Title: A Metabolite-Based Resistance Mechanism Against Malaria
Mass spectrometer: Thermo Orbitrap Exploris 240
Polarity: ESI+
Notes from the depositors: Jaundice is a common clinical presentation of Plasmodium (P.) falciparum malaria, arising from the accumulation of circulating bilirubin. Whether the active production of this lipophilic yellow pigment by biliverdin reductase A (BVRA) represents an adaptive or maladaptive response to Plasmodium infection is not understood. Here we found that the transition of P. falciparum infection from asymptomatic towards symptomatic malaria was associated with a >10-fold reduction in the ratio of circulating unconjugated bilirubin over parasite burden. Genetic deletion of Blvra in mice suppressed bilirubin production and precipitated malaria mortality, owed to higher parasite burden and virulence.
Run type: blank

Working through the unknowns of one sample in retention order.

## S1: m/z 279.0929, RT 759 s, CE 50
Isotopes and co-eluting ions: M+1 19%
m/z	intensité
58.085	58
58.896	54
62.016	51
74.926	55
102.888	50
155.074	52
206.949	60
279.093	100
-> Ion formula probably C18H16OP+. This scan alone may not settle the call. Much of the strong signal is not assigned to this ion.

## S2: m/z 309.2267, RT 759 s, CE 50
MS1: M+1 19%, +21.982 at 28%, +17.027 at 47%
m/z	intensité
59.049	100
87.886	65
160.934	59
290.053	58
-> Ion formula C15H33O6+; adduct and structure open. This scan alone may not settle the call. Much of the strong signal is not assigned to this ion.

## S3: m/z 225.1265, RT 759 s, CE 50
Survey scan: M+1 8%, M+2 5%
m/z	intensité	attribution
58.065	100	C3H8N+ loss of C5H13NO3S
60.667	16
99.771	18
168.069	67	C5H14NO3S+ loss of C3H7N
225.128	45	precursor
-> Ion formula C8H21N2O3S+; adduct and structure open. Class: Organic sulfonic acids and derivatives. Estimated probability 1.00.
Structure candidates for C8H21N2O3S [M]+, most likely first: 3-aminopropyl-dimethyl-(3-sulfopropyl)azanium, C[N+](C)(CCCN)CCCS(=O)(=O)O (0.30); none of these (0.70)

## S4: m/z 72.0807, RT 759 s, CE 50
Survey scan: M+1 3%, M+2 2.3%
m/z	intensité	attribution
44.049	12	C2H6N+ loss of C2H4
46.354	9
51.937	8
55.054	27	C4H7+ loss of NH3
67.591	9
72.081	100	precursor
-> Ion C4H10N+, likely [M+H]+ of C4H9N; structure open. Estimated probability 0.83.
Structure candidates for C4H9N [M+H]+, most likely first: Pyrrolidine, C1CCNC1 (0.13); but-1-en-2-amine, C=C(N)CC (0.03); none of these (0.84)

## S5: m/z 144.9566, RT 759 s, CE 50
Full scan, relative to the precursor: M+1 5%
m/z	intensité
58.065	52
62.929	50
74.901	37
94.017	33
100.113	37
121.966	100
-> Likely inorganic or metal-containing ion. This scan alone may not settle the call. Estimated probability 0.78.

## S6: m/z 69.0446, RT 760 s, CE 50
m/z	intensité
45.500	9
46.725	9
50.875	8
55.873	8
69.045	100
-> Ion formula C3H5N2+; adduct and structure open. Possibly formed in the source.

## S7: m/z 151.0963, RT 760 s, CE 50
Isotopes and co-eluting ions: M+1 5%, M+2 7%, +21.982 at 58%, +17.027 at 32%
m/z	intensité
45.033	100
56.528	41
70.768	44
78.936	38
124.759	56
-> Ion C6H15O4+, likely [M+H]+ of C6H14O4; structure open. Much of the strong signal is not assigned to this ion.

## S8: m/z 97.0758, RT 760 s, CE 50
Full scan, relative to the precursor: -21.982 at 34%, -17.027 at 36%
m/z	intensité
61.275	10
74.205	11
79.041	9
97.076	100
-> Ion formula C5H9N2+; adduct and structure open. This scan alone may not settle the call.
